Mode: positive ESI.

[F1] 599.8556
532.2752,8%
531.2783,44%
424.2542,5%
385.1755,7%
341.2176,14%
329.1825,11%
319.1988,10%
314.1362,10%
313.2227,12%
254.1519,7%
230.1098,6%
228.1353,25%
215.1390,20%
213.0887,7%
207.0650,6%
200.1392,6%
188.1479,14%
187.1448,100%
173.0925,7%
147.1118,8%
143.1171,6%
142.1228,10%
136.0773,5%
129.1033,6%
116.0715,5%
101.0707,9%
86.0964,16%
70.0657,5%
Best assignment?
By mass alone: 173.0925 C7H13N2O3+, 129.1033 C6H13N2O+, 116.0715 C5H10NO2+, 101.0707 C4H9N2O+, 86.0964 C5H12N+, 70.0657 C4H8N+. RT = 3.6 min

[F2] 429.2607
429.2561,45%
427.2447,83%
394.2120,9%
374.2773,17%
373.2721,62% C22H38NaO3+ loss of C2O2
356.2674,18%
355.2636,100%
333.1694,9%
261.1837,23% C15H26NaO2+
259.1690,13%
247.1703,18% C16H23O2+
245.1530,10% C14H22NaO2+
225.1618,11%
213.1631,9%
211.1491,9% C16H19+
199.1470,10%
185.1332,10% C14H17+
175.1459,12%
173.1321,9% C13H17+
161.1315,21%
159.1167,21% C12H15+
147.1172,17% C11H15+
133.1028,9%
131.0870,9%
123.1168,10% C9H15+
119.0859,9% C9H11+
109.1012,15% C8H13+
109.0658,9% C7H9O+
Best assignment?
Ion formula C24H38NaO5+; adduct and structure open. A better scan would help confirm this. (p = 0.91). RT = 4.8 min

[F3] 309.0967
180.0761,2%
179.0702,26% C10H11O3+
178.0581,6%
177.0551,100% C10H9O3+
166.0927,2%
149.0601,9% C9H9O2+
146.0311,6%
145.0287,57% C9H5O2+
138.0641,7%
137.0598,98% C8H9O2+
122.0372,6%
120.0813,5%
117.0712,2%
117.0335,7% C8H5O+
86.0963,4%
84.0804,5%
82.0293,2%
Annotation?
Likely formula C15H16O7 ([M+H]+, ion C15H17O7+). Likely class: Cinnamic acids and derivatives. (p = 0.83). RT = 3.1 min

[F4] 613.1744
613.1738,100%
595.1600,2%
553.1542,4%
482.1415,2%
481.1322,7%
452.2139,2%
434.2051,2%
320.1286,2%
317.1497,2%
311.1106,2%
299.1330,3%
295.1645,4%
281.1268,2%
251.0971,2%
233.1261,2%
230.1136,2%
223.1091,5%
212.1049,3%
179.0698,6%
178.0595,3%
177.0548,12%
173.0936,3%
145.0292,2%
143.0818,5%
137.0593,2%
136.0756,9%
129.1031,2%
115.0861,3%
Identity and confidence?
Losses from the precursor: C2H4O2 to 553.1542, C5H8O4 to 481.1322. By mass alone: 143.0818 C6H11N2O2+, 129.1031 C6H13N2O+, 115.0861 C5H11N2O+. RT = 3.1 min

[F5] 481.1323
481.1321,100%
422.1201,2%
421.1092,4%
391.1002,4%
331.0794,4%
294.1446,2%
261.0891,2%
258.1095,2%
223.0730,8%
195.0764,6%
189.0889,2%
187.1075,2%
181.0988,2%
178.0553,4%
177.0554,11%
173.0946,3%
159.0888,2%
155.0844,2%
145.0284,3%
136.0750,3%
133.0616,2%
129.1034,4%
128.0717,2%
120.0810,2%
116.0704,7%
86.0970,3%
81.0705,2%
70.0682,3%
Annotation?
By mass alone: 129.1034 C6H13N2O+, 128.0717 C6H10NO2+, 120.0810 C8H10N+, 116.0704 C5H10NO2+, 86.0970 C5H12N+, 81.0705 C6H9+. RT = 3.2 min

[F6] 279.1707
261.0278,4%
233.1673,3%
219.0186,3%
201.0065,3%
189.0051,2%
177.0539,27%
170.9943,3%
166.0844,6%
161.0115,2%
158.9972,8%
152.9869,4%
149.0594,10% C9H9O2+
145.0279,16% C9H5O2+
143.0024,3%
134.0354,3%
130.0678,2%
124.9892,4%
124.0779,2%
120.0814,48% C8H10N+
117.0336,14% C8H5O+
116.9842,3%
110.9766,3%
103.0554,2%
98.9759,9%
89.0415,6%
87.0997,3%
86.0971,100% C5H12N+
69.0715,11%
Identity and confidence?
[M+H]+ of C15H22N2O3; a weak lead is 2-[[(2S)-2-amino-3-phenylpropanoyl]amino]hexanoic acid, CCCCC(NC(=O)C(N)Cc1ccccc1)C(=O)O or something close to it. Likely class: Carboxylic acids and derivatives. A better scan would help confirm this. (p = 0.52). RT = 3.1 min

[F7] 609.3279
486.2511,2%
485.2504,5%
484.2439,20% C26H34N3O6+
361.1699,4%
317.1485,5%
304.1731,10%
303.1701,42% C17H23N2O3+
287.1403,9% C16H19N2O3+
182.0821,11% C9H12NO3+
181.1060,13%
180.1025,100% C10H14NO2+
165.0733,2%
164.0705,6% C9H10NO2+
124.0775,7%
Annotation?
Likely formula C33H44N4O7 ([M+H]+, ion C33H45N4O7+). Likely class: Tetrapyrroles and derivatives. (p = 0.86). RT = 4.7 min.
Structure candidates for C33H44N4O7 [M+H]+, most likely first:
CCC1=C(C)C(Cc2[nH]c(Cc3[nH]c(CC4NC(=O)C(C)=C4CCO)c(C)c3CCC(=O)O)c(CCC(=O)O)c2C)NC1=O: 0.30
CC=C1C(=O)NC(Cc2[nH]c(Cc3[nH]c(=CC4NC(=O)C(C)C4CC)c(=CO)c3CCC(=O)O)c(CCC(=O)O)c2C)C1C: 0.04
CCC1C(=O)NC(Cc2[nH]c(Cc3[nH]c(C=C4NC(=O)C(C)C4CC)c(C)c3CCC(=O)O)c(CCC(=O)O)c2C)C1=CO: 0.04
none of these: 0.62

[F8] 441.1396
309.0958,3%
291.0860,5% C15H15O6+
231.0669,3%
178.0583,13%
177.0550,100% C10H9O3+
157.1328,3%
146.0318,2%
145.0286,18% C9H5O2+
143.1178,3%
129.1047,3%
120.0811,2%
117.0335,3%
116.0709,4%
86.0955,2%
70.0664,2%
Annotation?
Tentative composition C20H25O11+. (p = 0.70). RT = 3.2 min.
Structure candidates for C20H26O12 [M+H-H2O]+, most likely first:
COc1cc(C=CC(=O)OC2C(OCC3OC(O)C(O)C3O)OC(CO)C2O)ccc1O: 0.07
COc1cc(C=CC(=O)OC2C(OCC(O)C(O)C(O)C=O)OC(CO)C2O)ccc1O: 0.05
COc1cc(C=CC(=O)OCC2OC(OC3C(O)COC(O)C3O)C(O)C2O)ccc1O: 0.04
COc1cc(C=CC(=O)OCC2OC(O)C(OC3OCC(O)C(O)C3O)C2O)ccc1O: 0.04
2'-(E)-Feruloyl-3-(arabinosylxylose), COc1cc(C=CC(=O)OC2C(OC3C(O)COC(O)C3O)OC(CO)C2O)ccc1O: 0.03
none of these: 0.77

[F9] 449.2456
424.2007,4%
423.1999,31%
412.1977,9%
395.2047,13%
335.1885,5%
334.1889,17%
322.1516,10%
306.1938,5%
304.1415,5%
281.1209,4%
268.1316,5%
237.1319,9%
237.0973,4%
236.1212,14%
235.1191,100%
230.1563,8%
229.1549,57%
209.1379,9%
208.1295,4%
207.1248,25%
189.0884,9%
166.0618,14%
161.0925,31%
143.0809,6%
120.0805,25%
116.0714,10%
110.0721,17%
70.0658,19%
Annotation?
Likely magnesium adduct ion: MgC17H37N4O8+. (p = 0.81). RT = 3.7 min

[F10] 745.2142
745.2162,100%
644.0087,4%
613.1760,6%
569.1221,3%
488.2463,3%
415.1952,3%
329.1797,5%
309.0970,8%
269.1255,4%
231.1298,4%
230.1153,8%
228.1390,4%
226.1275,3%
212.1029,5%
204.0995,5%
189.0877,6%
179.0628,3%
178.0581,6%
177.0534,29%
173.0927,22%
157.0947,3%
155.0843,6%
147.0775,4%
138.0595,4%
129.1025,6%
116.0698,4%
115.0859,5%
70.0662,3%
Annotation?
Losses from the precursor: C5H8O4 to 613.1760. By mass alone: 173.0927 C7H13N2O3+, 70.0662 C4H8N+. RT = 3.1 min

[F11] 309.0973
178.0587,11%
177.0550,100% C10H9O3+
149.0612,12%
146.0322,7%
145.0291,77% C9H5O2+
137.0619,2%
117.0344,13% C8H5O+
89.0398,3%
Which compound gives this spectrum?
Likely formula C15H16O7 ([M+H]+, ion C15H17O7+). Likely class: Cinnamic acids and derivatives. (p = 0.89). RT = 3.2 min

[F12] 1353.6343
615.3918,11%
597.3861,9%
458.3720,18%
457.3674,59% C30H49O3+
440.3626,16%
439.3586,66% C30H47O2+
422.3513,14%
421.3482,49% C30H45O+
379.1233,18% C15H23O11+
361.1118,8%
301.0919,7% C13H17O8+
283.0788,6%
248.0849,15%
247.0813,100% C10H15O7+
241.0702,8% C11H13O6+
229.0714,7% C10H13O6+
219.1723,8%
207.1747,6% C14H23O+
187.0595,54%
177.0422,6%
170.0528,10%
169.0501,99% C8H9O4+
163.0607,23% C6H11O5+
159.0296,11% C6H7O5+
145.0486,9%
141.0189,12% C6H5O4+
127.0396,33% C6H7O3+
109.0289,37% C6H5O2+
Annotation?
Likely formula C63H100O31 ([M+H]+, ion C63H101O31+). Likely class: Organooxygen compounds. (p = 0.89). RT = 4.5 min.
Structure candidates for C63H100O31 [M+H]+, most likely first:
CC(=O)OCC1OC(OC2C(O)COC(OC3C(O)C(C)(C)CC4C5=CCC6C7(C)CCC(OC8OC(C(=O)O)C(O)C(O)C8OC8OC(CO)C(O)C(O)C8OC8OC(CO)C(O)C(O)C8O)C(C)(CO)C7CCC6(C)C5(C)CCC43C)C2O)C(O)C(O)C1OC(C)=O (in silico): 0.07
CC(=O)OCC1OC(OC2C(O)COC(OC3C(O)C(C)(C)CC4C5=CCC6C7(C)CCC(OC8OC(C(=O)O)C(O)C(O)C8OC8OC(CO)C(O)C(O)C8OC8OC(CO)C(O)C(O)C8O)C(C)(CO)C7CCC6(C)C5(C)CCC43C)C2O)C(O)C(OC(C)=O)C1O (in silico): 0.05
none of these: 0.88

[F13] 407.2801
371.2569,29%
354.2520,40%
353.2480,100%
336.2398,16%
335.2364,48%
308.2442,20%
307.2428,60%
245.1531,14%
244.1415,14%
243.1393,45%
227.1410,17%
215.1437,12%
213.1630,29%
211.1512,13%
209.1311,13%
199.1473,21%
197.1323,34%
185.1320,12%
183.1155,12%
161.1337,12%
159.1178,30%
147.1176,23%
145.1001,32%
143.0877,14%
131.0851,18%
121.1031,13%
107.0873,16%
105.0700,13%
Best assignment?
Ion formula C24H39O5+; adduct and structure open. A better scan would help confirm this. RT = 5.1 min

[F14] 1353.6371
1164.7952,5%
615.3903,10%
597.3760,7%
458.3683,7%
457.3629,12%
455.3553,6% C30H47O3+
440.3617,8%
439.3577,29% C30H47O2+
423.3581,6%
421.3527,4% C23H49O6+
409.3487,4% C29H45O+
343.1033,5% C15H19O9+
248.0813,12%
247.0811,100% C10H15O7+
229.0705,17% C10H13O6+
187.0609,31% C8H11O5+
177.1633,4%
170.0559,7%
169.0505,11% C8H9O4+
164.0640,5%
163.0610,21% C6H11O5+
145.0479,4%
128.0417,6%
127.0385,25% C6H7O3+
109.0272,10%
85.0299,5%
What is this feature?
Likely formula C63H100O31 ([M+H]+, ion C63H101O31+). Likely class: Organooxygen compounds. (p = 0.88). RT = 4.4 min.
Structure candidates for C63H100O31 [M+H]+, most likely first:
CC(=O)OCC1OC(OC2C(O)COC(OC3C(O)C(C)(C)CC4C5=CCC6C7(C)CCC(OC8OC(C(=O)O)C(O)C(O)C8OC8OC(CO)C(O)C(O)C8OC8OC(CO)C(O)C(O)C8O)C(C)(CO)C7CCC6(C)C5(C)CCC43C)C2O)C(O)C(OC(C)=O)C1O (in silico): 0.10
CC(=O)OCC1OC(OC2C(O)COC(OC3C(O)C(C)(C)CC4C5=CCC6C7(C)CCC(OC8OC(C(=O)O)C(O)C(O)C8OC8OC(CO)C(O)C(O)C8OC8OC(CO)C(O)C(O)C8O)C(C)(CO)C7CCC6(C)C5(C)CCC43C)C2O)C(O)C(O)C1OC(C)=O (in silico): 0.06
none of these: 0.84

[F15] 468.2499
346.1762,3%
345.1758,23%
344.1734,100% C19H24N2O4+•
343.1680,15% C19H23N2O4+
286.1622,2%
285.1599,26% C17H21N2O2+
271.1485,3%
270.1411,2%
225.1416,4%
180.1033,3%
177.0562,5%
156.0772,8% C6H10N3O2+
145.0285,3%
110.0709,5% C5H8N3+
What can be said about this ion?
Tentative composition C26H34N3O5+. Possibly formed in the source. (p = 0.88). RT = 4.0 min

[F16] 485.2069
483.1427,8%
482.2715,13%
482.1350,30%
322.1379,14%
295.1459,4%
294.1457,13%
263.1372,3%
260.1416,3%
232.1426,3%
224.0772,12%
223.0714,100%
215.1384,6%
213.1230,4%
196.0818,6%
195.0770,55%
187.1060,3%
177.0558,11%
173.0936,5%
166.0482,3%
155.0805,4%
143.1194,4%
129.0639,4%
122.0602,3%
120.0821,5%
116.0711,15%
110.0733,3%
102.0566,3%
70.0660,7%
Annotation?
By mass alone: 116.0711 C5H10NO2+, 70.0660 C4H8N+. RT = 3.3 min

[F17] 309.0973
179.0701,11% C10H11O3+
178.0596,14%
177.0549,100% C10H9O3+
150.0633,2%
149.0602,12% C9H9O2+
146.0324,8%
145.0286,65% C9H5O2+
138.0635,2%
137.0608,40% C8H9O2+
120.0813,2%
117.0352,11%
Identity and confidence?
Likely formula C15H16O7 ([M+H]+, ion C15H17O7+). Likely class: Cinnamic acids and derivatives. (p = 0.87). RT = 3.1 min

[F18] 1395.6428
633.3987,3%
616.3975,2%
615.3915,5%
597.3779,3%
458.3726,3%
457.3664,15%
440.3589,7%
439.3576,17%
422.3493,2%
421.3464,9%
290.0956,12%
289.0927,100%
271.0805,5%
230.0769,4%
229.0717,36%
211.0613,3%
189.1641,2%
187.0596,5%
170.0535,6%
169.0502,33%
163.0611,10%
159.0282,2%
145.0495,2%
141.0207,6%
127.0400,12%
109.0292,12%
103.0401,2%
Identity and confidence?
By mass alone: 127.0400 C6H7O3+, 109.0292 C6H5O2+. RT = 4.6 min

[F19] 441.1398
179.0699,9% C10H11O3+
178.0589,11%
177.0552,100% C10H9O3+
173.0927,2%
149.0607,2%
145.0292,24% C9H5O2+
137.0603,8% C8H9O2+
117.0341,3%
86.0975,2%
70.0658,2%
Annotation?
Tentative composition C20H25O11+. (p = 0.70). RT = 3.1 min.
Structure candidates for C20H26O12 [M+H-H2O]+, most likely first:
COc1cc(C=CC(=O)OC2C(OCC3OC(O)C(O)C3O)OC(CO)C2O)ccc1O: 0.07
COc1cc(C=CC(=O)OC2C(OCC(O)C(O)C(O)C=O)OC(CO)C2O)ccc1O: 0.05
COc1cc(C=CC(=O)OCC2OC(OC3C(O)COC(O)C3O)C(O)C2O)ccc1O: 0.04
COc1cc(C=CC(=O)OCC2OC(O)C(OC3OCC(O)C(O)C3O)C2O)ccc1O: 0.04
2'-(E)-Feruloyl-3-(arabinosylxylose), COc1cc(C=CC(=O)OC2C(OC3C(O)COC(O)C3O)OC(CO)C2O)ccc1O: 0.03
none of these: 0.77

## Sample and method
Organism: Acinonyx jubatus
Instrument: maXis
Preparation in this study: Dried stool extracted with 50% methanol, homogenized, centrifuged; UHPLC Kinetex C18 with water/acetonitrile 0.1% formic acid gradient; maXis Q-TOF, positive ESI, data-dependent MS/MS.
Run details: health: unhealthy (liver necrosis syndrome or other condition); treatment: pre-transition diet; material: feces
Study: SEED - Cheetah diet / liver necrosis study
